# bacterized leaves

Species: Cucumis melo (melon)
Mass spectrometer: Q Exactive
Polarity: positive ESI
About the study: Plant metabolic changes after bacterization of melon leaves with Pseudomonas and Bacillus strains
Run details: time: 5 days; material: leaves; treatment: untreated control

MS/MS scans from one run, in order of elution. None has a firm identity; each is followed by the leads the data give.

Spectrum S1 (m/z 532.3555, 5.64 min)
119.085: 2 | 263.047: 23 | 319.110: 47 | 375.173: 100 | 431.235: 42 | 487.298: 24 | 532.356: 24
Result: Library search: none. Formula candidates: C31H51NO4P+, score 0.43. Precursor loses C2H7N to 487.298.

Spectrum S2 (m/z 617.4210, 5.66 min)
81.070: 19 (C6H9+) | 83.086: 61 (C6H11+) | 93.070: 26 (C7H9+) | 95.086: 23 (C7H11+) | 97.065: 23 (C6H9O+) | 105.070: 24 (C8H9+) | 107.086: 41 (C8H11+) | 109.101: 16 (C8H13+) | 119.086: 40 (C9H11+) | 121.101: 31 (C9H13+) | 123.081: 19 (C8H11O+) | 125.096: 21 (C8H13O+) | 131.086: 21 (C10H11+) | 133.101: 30 (C10H13+) | 135.117: 14 (C10H15+) | 137.096: 14 (C9H13O+) | 139.113: 13 (C9H15O+) | 143.086: 13 (C11H11+) | 145.102: 37 (C11H13+) | 147.117: 19 (C11H15+) | 155.107: 14 (C9H15O2+) | 157.101: 32 (C12H13+) | 159.117: 19 (C12H15+) | 163.112: 14 (C11H15O+) | 165.091: 55 (C10H13O2+) | 171.117: 20 (C13H15+) | 173.132: 14 (C13H17+) | 181.123: 28 (C11H17O2+) | 183.117: 19 (C14H15+) | 185.132: 14 (C14H17+) | 195.117: 13 (C15H15+) | 197.133: 17 (C15H17+) | 203.144: 23 (C14H19O+) | 221.154: 100 (C14H21O2+) | 287.201: 13 (C19H27O2+) | 299.200: 18 (C20H27O2+)
Result: Best ion formula, uncertain: C40H57O5+. Likely class: Prenol lipids. (p = 0.88)

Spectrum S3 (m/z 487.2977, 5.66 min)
195.186: 1 | 208.028: 1 | 263.047: 46 (C13H12O4P+) | 319.109: 60 (C17H20O4P+ loss of C12H24) | 375.172: 100 (C21H28O4P+ loss of C8H16) | 431.236: 18 (C25H36O4P+ loss of C4H8)
Result: Tentatively CC(C)(C)c1cc2c(c(C(C)(C)C)c1)OP(=O)(O)Oc1c(cc(C(C)(C)C)cc1C(C)(C)C)C2 (C29H43O4P, [M+H]+). (p = 0.54).
Candidates for C29H43O4P [M+H]+, with the chance of each: 54% CC(C)(C)c1cc2c(c(C(C)(C)C)c1)OP(=O)(O)Oc1c(cc(C(C)(C)C)cc1C(C)(C)C)C2 | 4% CC(C)(C)c1ccc2c(C(C)(C)C)c1Cc1c(C(C)(C)C)ccc(c1C(C)(C)C)OP(=O)(O)O2 | 4% COP1(=O)Oc2c(cc(C(C)(C)C)cc2C(C)(C)C)-c2cc(C(C)(C)C)cc(C(C)(C)C)c2O1 | 4% CC(C)(C)c1cc2c(c(C(C)(C)C)c1)Cc1c(cc(C(C)(C)C)cc1C(C)(C)C)OP(=O)(O)O2 | 34% not listed

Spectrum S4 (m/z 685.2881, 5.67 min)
76.974: 5 | 81.070: 8 (C6H9+) | 83.086: 9 (C6H11+) | 95.086: 15 (C7H11+) | 97.101: 8 (C7H13+) | 107.085: 7 (C8H11+) | 109.102: 11 (C8H13+) | 156.171: 6 | 194.080: 6 | 217.044: 6 | 217.842: 7 | 317.248: 7 (C21H33O2+) | 409.336: 6 | 509.737: 7 | 525.254: 7 | 553.242: 9 | 555.228: 8 (C36H31N2O4+ loss of CH10N2O5) | 573.492: 55 | 575.225: 12 (C31H33N3O8+•) | 581.278: 14 | 607.257: 15 (C35H35N4O6+ loss of C2H6O3) | 609.265: 9 | 613.307: 11 | 625.263: 11 | 642.269: 10 | 643.276: 70 (C35H39N4O8+ loss of C2H2O) | 653.273: 7 | 679.912: 7 | 685.290: 100 (C37H41N4O9+ (precursor))
Result: C37H41N4O9+; most likely C37H40N4O9 as [M+H]+. No structure assigned. This scan alone may not settle the call. (p = 0.86)

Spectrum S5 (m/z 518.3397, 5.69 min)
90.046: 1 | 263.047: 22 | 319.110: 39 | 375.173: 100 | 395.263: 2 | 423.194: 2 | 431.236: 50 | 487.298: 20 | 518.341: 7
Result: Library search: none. Formula candidates: C30H49NO4P+, score 0.82. If right, neutral C30H48NO4P, [M+H]+. Assuming C30H49NO4P+: main product ions: 487.298 C29H44O4P+, 431.236 C25H36O4P+, 375.173 C21H28O4P+, 319.110 C17H20O4P+, 263.047 C13H12O4P+. Precursor loses CH5N to 487.298.

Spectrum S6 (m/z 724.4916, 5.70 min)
79.055: 21 (C6H7+) | 81.070: 22 (C6H9+) | 83.086: 6 (C6H11+) | 91.054: 15 (C7H7+) | 93.070: 35 (C7H9+) | 95.050: 1 | 95.086: 24 (C7H11+) | 97.065: 1 | 97.102: 1 | 103.129: 1 | 105.070: 10 (C8H9+) | 107.086: 18 (C8H11+) | 109.101: 8 (C8H13+) | 113.000: 5 | 117.070: 4 (C9H9+) | 119.086: 11 (C9H11+) | 121.101: 27 (C9H13+) | 123.117: 2 | 131.086: 10 (C10H11+) | 133.101: 9 (C10H13+) | 135.117: 13 (C10H15+) | 145.101: 6 (C11H13+) | 147.117: 6 (C11H15+) | 149.133: 7 (C11H17+) | 159.117: 2 | 161.133: 5 (C12H17+) | 169.026: 9 | 173.133: 2 | 243.211: 1 | 252.897: 1 | 261.222: 7 (C18H29O+) | 317.248: 5 (C21H33O2+) | 335.258: 6 (C21H35O3+) | 595.473: 100
Result: Best ion formula, uncertain: C38H72NNaO8P+. Another ion of the same compound would help confirm this. (p = 0.89)

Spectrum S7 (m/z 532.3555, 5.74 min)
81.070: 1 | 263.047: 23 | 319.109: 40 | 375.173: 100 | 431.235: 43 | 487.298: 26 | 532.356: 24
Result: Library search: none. Formula candidates: C31H51NO4P+, score 0.45. Precursor loses C2H7N to 487.298.

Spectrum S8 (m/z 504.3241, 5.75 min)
263.047: 20 (C13H12O4P+) | 319.110: 43 (C17H20O4P+ loss of C12H27N) | 375.173: 100 (C21H28O4P+ loss of C8H19N) | 431.235: 39 (C25H36O4P+ loss of C4H11N) | 487.298: 22 (C29H44O4P+ loss of NH3)
Result: Tentatively CC(C)(C)c1cc2c(c(C(C)(C)C)c1)OP(=O)(O)Oc1c(cc(C(C)(C)C)cc1C(C)(C)C)C2 (C29H43O4P, [M+NH4]+). (p = 0.63).
Candidates for C29H43O4P [M+NH4]+, with the chance of each: 63% CC(C)(C)c1cc2c(c(C(C)(C)C)c1)OP(=O)(O)Oc1c(cc(C(C)(C)C)cc1C(C)(C)C)C2 | 37% not listed

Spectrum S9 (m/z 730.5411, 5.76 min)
79.054: 6 (C6H7+) | 81.070: 24 (C6H9+) | 83.086: 9 (C6H11+) | 93.070: 7 (C7H9+) | 95.086: 10 (C7H11+) | 109.101: 7 (C8H13+) | 113.000: 5 (CH6O4P+) | 121.101: 8 (C9H13+) | 123.117: 5 (C9H15+) | 134.983: 6 | 169.026: 9 (C4H10O5P+) | 360.668: 5 | 361.806: 5 | 451.059: 6 | 454.154: 5 | 573.487: 100 (C37H65O4+ loss of C3H12NO4P) | 601.515: 24 | 659.690: 6
Result: Best ion formula, uncertain: C40H77NO8P+. (p = 0.55)

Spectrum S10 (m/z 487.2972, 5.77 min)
104.106: 2 | 109.102: 3 | 221.912: 2 | 263.047: 35 (C13H12O4P+) | 263.069: 2 | 319.109: 56 (C17H20O4P+ loss of C12H24) | 360.031: 2 | 375.172: 100 (C21H28O4P+ loss of C8H16) | 431.231: 17 | 448.291: 2
Result: Tentatively CC(C)(C)c1cc2c(c(C(C)(C)C)c1)OP(=O)(O)Oc1c(cc(C(C)(C)C)cc1C(C)(C)C)C2 (C29H43O4P, [M+H]+). (p = 0.54).
Candidates for C29H43O4P [M+H]+, with the chance of each: 54% CC(C)(C)c1cc2c(c(C(C)(C)C)c1)OP(=O)(O)Oc1c(cc(C(C)(C)C)cc1C(C)(C)C)C2 | 4% CC(C)(C)c1ccc2c(C(C)(C)C)c1Cc1c(C(C)(C)C)ccc(c1C(C)(C)C)OP(=O)(O)O2 | 4% COP1(=O)Oc2c(cc(C(C)(C)C)cc2C(C)(C)C)-c2cc(C(C)(C)C)cc(C(C)(C)C)c2O1 | 4% CC(C)(C)c1cc2c(c(C(C)(C)C)c1)Cc1c(cc(C(C)(C)C)cc1C(C)(C)C)OP(=O)(O)O2 | 34% not listed

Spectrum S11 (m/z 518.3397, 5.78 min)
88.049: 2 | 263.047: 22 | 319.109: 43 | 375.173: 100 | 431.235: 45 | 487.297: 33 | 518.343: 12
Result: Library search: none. Formula candidates: C30H49NO4P+, score 0.78. If right, neutral C30H48NO4P, [M+H]+. Assuming C30H49NO4P+: main product ions: 487.297 C29H44O4P+, 431.235 C25H36O4P+, 375.173 C21H28O4P+, 319.109 C17H20O4P+, 263.047 C13H12O4P+. Precursor loses CH5N to 487.297.

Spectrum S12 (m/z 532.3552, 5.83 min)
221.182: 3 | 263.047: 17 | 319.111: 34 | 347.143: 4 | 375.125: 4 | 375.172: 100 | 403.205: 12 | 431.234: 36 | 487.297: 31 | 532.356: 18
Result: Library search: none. Formula candidates: C31H51NO4P+, score 0.32. Precursor loses C2H7N to 487.297.

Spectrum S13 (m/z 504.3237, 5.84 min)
263.047: 22 (C13H12O4P+) | 319.109: 44 (C17H20O4P+ loss of C12H27N) | 375.172: 100 (C21H28O4P+ loss of C8H19N) | 431.235: 36 (C25H36O4P+ loss of C4H11N) | 487.298: 22 (C29H44O4P+ loss of NH3)
Result: Tentatively CC(C)(C)c1cc2c(c(C(C)(C)C)c1)OP(=O)(O)Oc1c(cc(C(C)(C)C)cc1C(C)(C)C)C2 (C29H43O4P, [M+NH4]+). (p = 0.63).
Candidates for C29H43O4P [M+NH4]+, with the chance of each: 63% CC(C)(C)c1cc2c(c(C(C)(C)C)c1)OP(=O)(O)Oc1c(cc(C(C)(C)C)cc1C(C)(C)C)C2 | 37% not listed

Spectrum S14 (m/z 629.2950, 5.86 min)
81.070: 11 (C6H9+) | 109.063: 13 (C5H7N3+•) | 210.041: 11 (C9H8NO5+) | 267.828: 11 | 480.573: 13 | 508.249: 20 (C33H34NO4+ loss of C2H7N3O3) | 509.256: 13 | 510.261: 27 (C28H36N3O6+ loss of C7H5NO) | 537.246: 80 (C29H35N3O7+•) | 542.285: 14 | 569.276: 77 (C33H37N4O5+ loss of C2H4O2) | 597.270: 100 (C34H37N4O6+ loss of CH4O)
Result: C35H41N4O7+; most likely C35H40N4O7 as [M+H]+. No structure assigned. This scan alone may not settle the call. (p = 0.73).
Candidates for C35H40N4O7 [M+H]+, with the chance of each: 9% CCc1c(C)c2[nH]c1=Cc1[nH]c(c(C(=O)OC)c1C)C(C(=O)C(=O)OC)=C1NC(=Cc3[nH]c(c(C)c3C)C=2)C(C)C1CCC(=O)O (in silico) | 7% COC(=O)CCC1c2nc(cc3[nH]c(cc4nc(cc5[nH]c(c2C(=O)C(=O)OC)c(C(=O)OC)c5C)C(C)C4C)c(C)c3C)C1C | 4% CCC1c2cc3[nH]c(c(CC(=O)OC)c4nc(cc5[nH]c(cc(n2)C1C)c(C(C)=O)c5C)C(C)C4CCC(=O)O)c(C(=O)O)c3C | 80% not listed

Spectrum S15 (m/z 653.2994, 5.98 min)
176.799: 4 | 492.215: 7 | 535.272: 6 | 551.265: 20 (C33H35N4O4+ loss of C4H6O3) | 578.342: 4 | 579.262: 49 (C34H35N4O5+ loss of C3H6O2) | 579.343: 6 | 653.298: 100 (C37H41N4O7+ (precursor))
Result: Best ion formula, uncertain: C37H41N4O7+. (p = 0.68).
Candidates for C37H40N4O7 [M+H]+, with the chance of each: 12% C=Cc1c2[nH]c(c1C)C=C1N=C(C(=C(O)C(=O)OC)C3=NC(=CC4=NC(=C2)C(C)=C4CC)C(C)=C3C(=O)OC)C(CCC(=O)OC)C1C | 7% C=Cc1c(C)c2cc3nc(c4c5nc(cc6[nH]c(cc1[nH]2)c(C)c6CC)C(C)=C5C(=O)OC4(OC)C(=O)OC)C(CCC(=O)OC)C3C | 5% C=CC1=C(C)C2=NC1=CC1=NC(=C(CC)C1=CO)C=C1N=C(C(CC(=O)OC)=C3NC(=C2)C(C)C3CCC(=O)OC)C(C(=O)OC)=C1C | 76% not listed

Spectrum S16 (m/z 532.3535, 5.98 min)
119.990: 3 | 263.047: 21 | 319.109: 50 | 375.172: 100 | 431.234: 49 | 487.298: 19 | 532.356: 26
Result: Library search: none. Formula candidates: C31H51NO4P+, score 0.17.
